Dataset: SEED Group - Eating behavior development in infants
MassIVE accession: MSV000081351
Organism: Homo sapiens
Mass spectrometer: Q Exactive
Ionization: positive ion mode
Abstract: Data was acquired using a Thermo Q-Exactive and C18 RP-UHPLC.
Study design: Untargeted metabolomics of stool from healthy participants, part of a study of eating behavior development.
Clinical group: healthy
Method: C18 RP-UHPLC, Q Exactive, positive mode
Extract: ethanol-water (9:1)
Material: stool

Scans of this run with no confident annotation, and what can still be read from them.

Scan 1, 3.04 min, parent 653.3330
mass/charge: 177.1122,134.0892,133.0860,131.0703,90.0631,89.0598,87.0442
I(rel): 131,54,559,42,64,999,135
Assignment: Fragments with one fitting formula: 89.0598 C4H9O2+, 87.0442 C4H7O2+. Candidate ion formulas, none certain: C37H49O10+, score 0.30.

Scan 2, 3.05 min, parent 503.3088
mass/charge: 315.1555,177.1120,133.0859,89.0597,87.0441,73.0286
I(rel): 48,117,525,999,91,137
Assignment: Fragments with one fitting formula: 89.0597 C4H9O2+, 87.0441 C4H7O2+, 73.0286 C3H5O2+. Candidate ion formulas, none certain: C21H48N2O9P+, score 0.26; C26H44N2NaO6+, score 0.12; C28H43N2O6+, score 0.09.

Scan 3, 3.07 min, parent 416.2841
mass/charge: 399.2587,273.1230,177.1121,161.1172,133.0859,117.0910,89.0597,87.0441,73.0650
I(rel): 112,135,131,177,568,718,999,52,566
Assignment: Likely 3,6,9,12,15,18,21,24-octaoxahexacosan-1-ol, CCOCCOCCOCCOCCOCCOCCOCCOCCO (C18H38O9, [M+NH4]+). Class: Organooxygen compounds.
Structure candidates for C18H38O9 [M+NH4]+, most likely first: 3,6,9,12,15,18,21,24-octaoxahexacosan-1-ol, CCOCCOCCOCCOCCOCCOCCOCCOCCO, p=74%; not listed, p=26%
Annotated peaks: 73.0650 C4H9O+; 87.0441 C4H7O2+; 89.0597 C4H9O2+; 117.0910 C6H13O2+; 161.1172 C8H17O3+; 177.1121 C8H17O4+; 399.2587 C18H39O9+ (loss of NH3)

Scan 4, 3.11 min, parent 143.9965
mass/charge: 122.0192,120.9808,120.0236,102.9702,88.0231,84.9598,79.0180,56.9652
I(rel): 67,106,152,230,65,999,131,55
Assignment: Reads as inorganic or metal-containing ion.

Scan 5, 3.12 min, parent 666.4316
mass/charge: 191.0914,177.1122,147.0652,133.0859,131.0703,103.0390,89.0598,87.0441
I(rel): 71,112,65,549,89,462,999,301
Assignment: Fragments with one fitting formula: 131.0703 C6H11O3+, 103.0390 C4H7O3+, 89.0598 C4H9O2+, 87.0441 C4H7O2+. Candidate ion formulas, none certain: C35H60N3O9+, score 0.42; C33H65NO10P+, score 0.22.

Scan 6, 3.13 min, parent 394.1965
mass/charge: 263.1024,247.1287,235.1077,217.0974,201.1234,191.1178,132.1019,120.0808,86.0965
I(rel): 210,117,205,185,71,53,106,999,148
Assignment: C19H28N3O6+; most likely C19H27N3O6 as [M+H]+. No structure assigned.
Structure candidates for C19H27N3O6 [M+H]+, most likely first: Phe-Asp-Ile, CCC(C)C(NC(=O)C(CC(=O)O)NC(=O)C(N)Cc1ccccc1)C(=O)O, p=19%; Phe-Asp-Leu, CC(C)CC(NC(=O)C(CC(=O)O)NC(=O)C(N)Cc1ccccc1)C(=O)O, p=13%; not listed, p=68%
Annotated peaks: 86.0965 C5H12N+; 120.0808 C8H10N+; 132.1019 C6H14NO2+; 191.1178 C11H15N2O+; 201.1234 C9H17N2O3+; 217.0974 C12H13N2O2+; 235.1077 C12H15N2O3+; 247.1287 C10H19N2O5+; 263.1024 C13H15N2O4+

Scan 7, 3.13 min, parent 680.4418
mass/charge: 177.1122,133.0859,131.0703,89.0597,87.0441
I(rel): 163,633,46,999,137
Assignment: C30H66NO15+; most likely C30H62O15 as [M+NH4]+. No structure assigned.
Structure candidates for C30H62O15 [M+NH4]+, most likely first: CCOCCOCCOCCOCCOCCOCCOCCOCCOCCOCCOCCOCCOCCOCCO, p=43%; OCCOCCOCCOCCOCCOCCOCCCCOCCOCCOCCOCCOCCOCCOCCO, p=17%; not listed, p=40%
Annotated peaks: 87.0441 C4H7O2+; 89.0597 C4H9O2+; 131.0703 C6H11O3+; 177.1122 C8H17O4+

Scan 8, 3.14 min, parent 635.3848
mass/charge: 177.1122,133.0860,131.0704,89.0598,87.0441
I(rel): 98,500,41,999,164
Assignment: Likely HO-PEG14-OH, OCCOCCOCCOCCOCCOCCOCCOCCOCCOCCOCCOCCOCCOCCO (C28H58O15, [M+H]+). Class: Organooxygen compounds.
Structure candidates for C28H58O15 [M+H]+, most likely first: HO-PEG14-OH, OCCOCCOCCOCCOCCOCCOCCOCCOCCOCCOCCOCCOCCOCCO, p=83%; not listed, p=17%
Annotated peaks: 87.0441 C4H7O2+; 89.0598 C4H9O2+; 131.0704 C6H11O3+; 177.1122 C8H17O4+

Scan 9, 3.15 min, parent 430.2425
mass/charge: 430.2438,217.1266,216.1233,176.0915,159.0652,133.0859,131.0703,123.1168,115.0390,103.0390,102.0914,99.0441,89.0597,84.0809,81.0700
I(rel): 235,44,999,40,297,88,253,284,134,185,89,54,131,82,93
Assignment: Tentative composition C21H36NO8+.
Structure candidates for C21H35NO8 [M+H]+, most likely first: COC(=O)CCC(=O)OCCN1C(C)(C)CC(OC(=O)CCC(=O)OC)CC1(C)C, p=24%; CC1(C)CC(OC(=O)CCCC(=O)O)CC(C)(C)N1CCOC(=O)CCCC(=O)O (in silico), p=9%; not listed, p=67%
Annotated peaks: 81.0700 C6H9+; 84.0809 C5H10N+; 89.0597 C4H9O2+; 99.0441 C5H7O2+; 102.0914 C5H12NO+; 103.0390 C4H7O3+; 115.0390 C5H7O3+; 123.1168 C9H15+; 131.0703 C6H11O3+; 159.0652 C7H11O4+; 176.0915 C7H14NO4+; 216.1233 C10H18NO4+; 430.2438 C21H36NO8+ precursor

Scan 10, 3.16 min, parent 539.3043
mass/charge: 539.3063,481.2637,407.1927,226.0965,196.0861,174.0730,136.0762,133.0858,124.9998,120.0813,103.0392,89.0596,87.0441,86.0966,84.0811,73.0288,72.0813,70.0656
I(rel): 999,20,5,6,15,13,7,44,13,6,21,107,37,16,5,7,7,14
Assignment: Fragments with one fitting formula: 136.0762 C8H10NO+, 120.0813 C8H10N+, 103.0392 C4H7O3+, 89.0596 C4H9O2+, 87.0441 C4H7O2+, 86.0966 C5H12N+, 84.0811 C5H10N+, 73.0288 C3H5O2+, 72.0813 C4H10N+, 70.0656 C4H8N+.

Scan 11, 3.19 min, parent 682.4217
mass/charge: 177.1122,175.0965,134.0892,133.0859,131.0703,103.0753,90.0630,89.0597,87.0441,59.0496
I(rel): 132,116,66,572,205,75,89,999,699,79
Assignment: C29H64NO16+; most likely C29H60O16 as [M+NH4]+. No structure assigned.
Annotated peaks: 59.0496 C3H7O+; 87.0441 C4H7O2+; 89.0597 C4H9O2+; 103.0753 C5H11O2+; 131.0703 C6H11O3+; 175.0965 C8H15O4+; 177.1122 C8H17O4+

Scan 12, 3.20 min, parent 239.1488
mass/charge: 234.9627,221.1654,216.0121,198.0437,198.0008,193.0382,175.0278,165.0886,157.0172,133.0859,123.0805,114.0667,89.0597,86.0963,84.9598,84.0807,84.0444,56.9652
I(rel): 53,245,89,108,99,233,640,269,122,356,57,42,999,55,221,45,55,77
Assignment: [M+H]+ of C10H22O6; a weak lead is pentaethylene glycol, OCCOCCOCCOCCOCCO or something close to it.

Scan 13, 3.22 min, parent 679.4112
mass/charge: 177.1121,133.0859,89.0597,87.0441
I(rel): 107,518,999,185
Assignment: Likely HO-PEG15-OH, OCCOCCOCCOCCOCCOCCOCCOCCOCCOCCOCCOCCOCCOCCOCCO (C30H62O16, [M+H]+). Class: Organooxygen compounds.
Structure candidates for C30H62O16 [M+H]+, most likely first: HO-PEG15-OH, OCCOCCOCCOCCOCCOCCOCCOCCOCCOCCOCCOCCOCCOCCOCCO, p=86%; not listed, p=14%
Annotated peaks: 87.0441 C4H7O2+; 89.0597 C4H9O2+; 177.1121 C8H17O4+

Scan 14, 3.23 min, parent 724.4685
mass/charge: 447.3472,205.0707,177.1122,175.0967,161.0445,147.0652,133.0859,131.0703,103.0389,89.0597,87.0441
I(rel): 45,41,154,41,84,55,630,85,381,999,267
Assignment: Tentative composition C32H70NO16+. Class: Organooxygen compounds.
Annotated peaks: 87.0441 C4H7O2+; 89.0597 C4H9O2+; 103.0389 C4H7O3+; 131.0703 C6H11O3+; 147.0652 C6H11O4+; 161.0445 C6H9O5+; 175.0967 C8H15O4+; 177.1122 C8H17O4+; 205.0707 C8H13O6+

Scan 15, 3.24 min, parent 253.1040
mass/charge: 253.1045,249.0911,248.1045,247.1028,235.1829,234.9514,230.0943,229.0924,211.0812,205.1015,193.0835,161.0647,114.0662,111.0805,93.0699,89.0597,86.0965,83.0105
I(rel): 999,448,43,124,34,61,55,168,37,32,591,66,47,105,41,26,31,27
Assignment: C11H18NaO5+; most likely C11H18O5 as [M+Na]+. No structure assigned.

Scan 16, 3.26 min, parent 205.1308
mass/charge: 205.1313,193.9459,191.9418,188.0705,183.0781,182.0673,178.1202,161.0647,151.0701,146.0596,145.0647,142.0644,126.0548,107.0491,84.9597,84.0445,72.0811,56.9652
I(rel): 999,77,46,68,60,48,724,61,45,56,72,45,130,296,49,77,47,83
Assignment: Ion formula C10H18N2NaO+; adduct and structure open. A better scan would help confirm this.
Annotated peaks: 72.0811 C4H10N+; 84.0445 C4H6NO+; 107.0491 C7H7O+ (loss of C3H11N2Na); 178.1202 C9H17NNaO+ (loss of HCN); 205.1313 C10H18N2NaO+ precursor

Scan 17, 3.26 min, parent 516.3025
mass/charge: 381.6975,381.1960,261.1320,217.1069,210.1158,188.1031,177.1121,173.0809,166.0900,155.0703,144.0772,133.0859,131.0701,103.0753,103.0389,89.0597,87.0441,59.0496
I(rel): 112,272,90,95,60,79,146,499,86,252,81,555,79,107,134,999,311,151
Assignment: C22H46NO12+; most likely C22H42O12 as [M+NH4]+. No structure assigned.
Structure candidates for C22H42O12 [M+NH4]+, most likely first: O=C(O)CCCCC(=O)OCCOCCOCCOCCOCCOCCOCCOCCO, p=49%; not listed, p=51%
Annotated peaks: 59.0496 C3H7O+; 87.0441 C4H7O2+; 89.0597 C4H9O2+; 103.0389 C4H7O3+; 103.0753 C5H11O2+; 131.0701 C6H11O3+; 155.0703 C8H11O3+; 173.0809 C8H13O4+; 177.1121 C8H17O4+; 217.1069 C10H17O5+

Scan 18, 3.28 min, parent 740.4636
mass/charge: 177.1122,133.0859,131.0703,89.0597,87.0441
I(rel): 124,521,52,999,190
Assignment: Likely HO-PEG16-OH, OCCOCCOCCOCCOCCOCCOCCOCCOCCOCCOCCOCCOCCOCCOCCOCCO (C32H66O17, [M+NH4]+).
Structure candidates for C32H66O17 [M+NH4]+, most likely first: HO-PEG16-OH, OCCOCCOCCOCCOCCOCCOCCOCCOCCOCCOCCOCCOCCOCCOCCOCCO, p=84%; not listed, p=16%
Annotated peaks: 87.0441 C4H7O2+; 89.0597 C4H9O2+; 131.0703 C6H11O3+; 177.1122 C8H17O4+

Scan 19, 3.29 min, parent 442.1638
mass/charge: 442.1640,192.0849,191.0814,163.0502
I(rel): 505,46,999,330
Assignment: [M+H]+ of C22H24ClN5O3; a weak lead is O=c1[nH]c2cc(O)ccc2n1CCCN1CCC(n2c(=O)[nH]c3cc(Cl)ccc32)CC1 or something close to it.
Structure candidates for C22H24ClN5O3 [M+H]+, most likely first: O=c1[nH]c2cc(O)ccc2n1CCCN1CCC(n2c(=O)[nH]c3cc(Cl)ccc32)CC1, p=39%; O=c1[nH]c2ccc(O)cc2n1CCCN1CCC(n2c(=O)[nH]c3cc(Cl)ccc32)CC1, p=21%; O=c1[nH]c2cccc(O)c2n1CCCN1CCC(n2c(=O)[nH]c3cc(Cl)ccc32)CC1, p=10%; not listed, p=30%
Annotated peaks: 163.0502 C8H7N2O2+; 191.0814 C10H11N2O2+; 442.1640 C22H25ClN5O3+ precursor

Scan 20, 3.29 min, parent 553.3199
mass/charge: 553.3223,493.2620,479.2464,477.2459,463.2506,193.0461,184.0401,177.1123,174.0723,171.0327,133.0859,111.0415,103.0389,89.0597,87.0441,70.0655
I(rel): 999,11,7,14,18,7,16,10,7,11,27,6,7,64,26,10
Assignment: Fragments with one fitting formula: 103.0389 C4H7O3+, 89.0597 C4H9O2+, 87.0441 C4H7O2+, 70.0655 C4H8N+.

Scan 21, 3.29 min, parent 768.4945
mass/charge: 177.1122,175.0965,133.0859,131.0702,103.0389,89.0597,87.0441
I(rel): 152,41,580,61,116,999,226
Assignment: C34H74NO17+; most likely C34H70O17 as [M+NH4]+. No structure assigned.
Structure candidates for C34H70O17 [M+NH4]+, most likely first: CCC(CO)(COCCOCCOCCOCCOCCOCCOCCO)COCCOCCOCCOCCOCCOCCOCCO (in silico), p=7%; CCC(COCCOCCOCCOCCO)(COCCOCCOCCOCCOCCO)COCCOCCOCCOCCOCCO (in silico), p=4%; not listed, p=89%
Annotated peaks: 87.0441 C4H7O2+; 89.0597 C4H9O2+; 103.0389 C4H7O3+; 131.0702 C6H11O3+; 175.0965 C8H15O4+; 177.1122 C8H17O4+

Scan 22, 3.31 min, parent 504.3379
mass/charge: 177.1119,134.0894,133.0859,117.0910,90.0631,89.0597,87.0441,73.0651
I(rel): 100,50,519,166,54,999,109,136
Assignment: Tentatively CCOCCOCCOCCOCCOCCOCCOCCOCCOCCOCCO (C22H46O11, [M+NH4]+).
Structure candidates for C22H46O11 [M+NH4]+, most likely first: CCOCCOCCOCCOCCOCCOCCOCCOCCOCCOCCO, p=60%; not listed, p=40%
Annotated peaks: 73.0651 C4H9O+; 87.0441 C4H7O2+; 89.0597 C4H9O2+; 117.0910 C6H13O2+; 177.1119 C8H17O4+

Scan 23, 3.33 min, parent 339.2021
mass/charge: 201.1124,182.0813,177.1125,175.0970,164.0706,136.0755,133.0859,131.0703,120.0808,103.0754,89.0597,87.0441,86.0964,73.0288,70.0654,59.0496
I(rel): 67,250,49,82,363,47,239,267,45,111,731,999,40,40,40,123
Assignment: C15H31O8+; most likely C15H30O8 as [M+H]+. No structure assigned. A better scan would help confirm this.
Structure candidates for C15H30O8 [M+H]+, most likely first: COCCOCCOCCOCCOCCOCCC(=O)OC, p=26%; not listed, p=74%
Annotated peaks: 59.0496 C3H7O+; 73.0288 C3H5O2+; 87.0441 C4H7O2+; 89.0597 C4H9O2+; 103.0754 C5H11O2+; 131.0703 C6H11O3+; 175.0970 C8H15O4+; 177.1125 C8H17O4+

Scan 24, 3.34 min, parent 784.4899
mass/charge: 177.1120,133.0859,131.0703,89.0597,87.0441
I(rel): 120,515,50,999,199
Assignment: Likely HO-PEG17-OH, OCCOCCOCCOCCOCCOCCOCCOCCOCCOCCOCCOCCOCCOCCOCCOCCOCCO (C34H70O18, [M+NH4]+).
Structure candidates for C34H70O18 [M+NH4]+, most likely first: HO-PEG17-OH, OCCOCCOCCOCCOCCOCCOCCOCCOCCOCCOCCOCCOCCOCCOCCOCCOCCO, p=87%; not listed, p=13%
Annotated peaks: 87.0441 C4H7O2+; 89.0597 C4H9O2+; 131.0703 C6H11O3+; 177.1120 C8H17O4+

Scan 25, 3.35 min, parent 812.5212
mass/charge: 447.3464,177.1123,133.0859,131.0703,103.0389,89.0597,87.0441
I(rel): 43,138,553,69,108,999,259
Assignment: C36H78NO18+; most likely C36H74O18 as [M+NH4]+. No structure assigned. Class: Organooxygen compounds. A better scan would help confirm this.
Structure candidates for C36H74O18 [M+NH4]+, most likely first: CCC(COCCOCCOCCOCCOCCO)(COCCOCCOCCOCCOCCO)COCCOCCOCCOCCOCCO, p=29%; CCC(COCCOCCOCCOCCO)(COCCOCCOCCOCCO)COCCOCCOCCOCCOCCOCCOCCO (in silico), p=4%; CCC(CO)(COCCOCCOCCOCCOCCOCCOCCO)COCCOCCOCCOCCOCCOCCOCCOCCO (in silico), p=3%; not listed, p=64%
Annotated peaks: 87.0441 C4H7O2+; 89.0597 C4H9O2+; 103.0389 C4H7O3+; 131.0703 C6H11O3+; 177.1123 C8H17O4+
